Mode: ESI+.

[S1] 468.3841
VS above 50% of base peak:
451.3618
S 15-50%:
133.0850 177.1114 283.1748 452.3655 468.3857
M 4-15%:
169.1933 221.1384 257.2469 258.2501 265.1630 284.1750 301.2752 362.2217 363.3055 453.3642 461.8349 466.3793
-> [M+NH4]+ of C24H50O7; a weak lead is Hexaethylene glycol monododecyl ether, CCCCCCCCCCCCOCCOCCOCCOCCOCCOCCO or something close to it. Likely class: Organooxygen compounds. (p = 0.50). Eluted at 6.7 min.
Assigned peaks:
169.1933 C12H25+
257.2469 C16H33O2+
283.1748 C12H27O7+ (loss of C12H27N)
363.3055 C20H43O5+ (loss of C4H11NO2)
451.3618 C24H51O7+ (loss of NH3)
Candidates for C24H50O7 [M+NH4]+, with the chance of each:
Hexaethylene glycol monododecyl ether, CCCCCCCCCCCCOCCOCCOCCOCCOCCOCCO, p=37%
something else, p=63%

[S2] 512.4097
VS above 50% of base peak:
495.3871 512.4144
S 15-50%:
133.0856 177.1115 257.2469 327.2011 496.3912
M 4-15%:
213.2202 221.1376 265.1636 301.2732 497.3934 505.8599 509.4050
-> [M+NH4]+ of C26H54O8; a weak lead is Dodecylheptaglycol, CCCCCCCCCCCCOCCOCCOCCOCCOCCOCCOCCO or something close to it. Likely class: Organooxygen compounds. (p = 0.58). Eluted at 6.6 min.
Assigned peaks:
133.0856 C6H13O3+
177.1115 C8H17O4+
213.2202 C14H29O+
221.1376 C10H21O5+
257.2469 C16H33O2+
265.1636 C12H25O6+
327.2011 C14H31O8+ (loss of C12H27N)
495.3871 C26H55O8+ (loss of NH3)
512.4144 C26H58NO8+ precursor
Candidates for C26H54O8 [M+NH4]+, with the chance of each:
Dodecylheptaglycol, CCCCCCCCCCCCOCCOCCOCCOCCOCCOCCOCCO, p=58%
something else, p=42%

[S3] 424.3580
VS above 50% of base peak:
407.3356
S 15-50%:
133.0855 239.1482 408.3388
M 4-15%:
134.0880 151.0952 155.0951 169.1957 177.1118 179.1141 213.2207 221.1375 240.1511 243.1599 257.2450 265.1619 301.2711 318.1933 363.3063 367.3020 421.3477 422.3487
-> [M+NH4]+ of C22H46O6; a weak lead is Laureth-5, CCCCCCCCCCCCOCCOCCOCCOCCOCCO or something close to it. A better scan would help confirm this. (p = 0.69). Eluted at 6.7 min.
Assigned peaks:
151.0952 C6H15O4+
169.1957 C12H25+
213.2207 C14H29O+
239.1482 C10H23O6+ (loss of C12H27N)
363.3063 C20H43O5+ (loss of C2H7NO)
407.3356 C22H47O6+ (loss of NH3)
Candidates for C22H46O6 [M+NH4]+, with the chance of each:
Laureth-5, CCCCCCCCCCCCOCCOCCOCCOCCOCCO, p=69%
something else, p=31%

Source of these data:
Organism or sample type: Homo sapiens
Mass spectrometer: maXis
Material: skin swab
Data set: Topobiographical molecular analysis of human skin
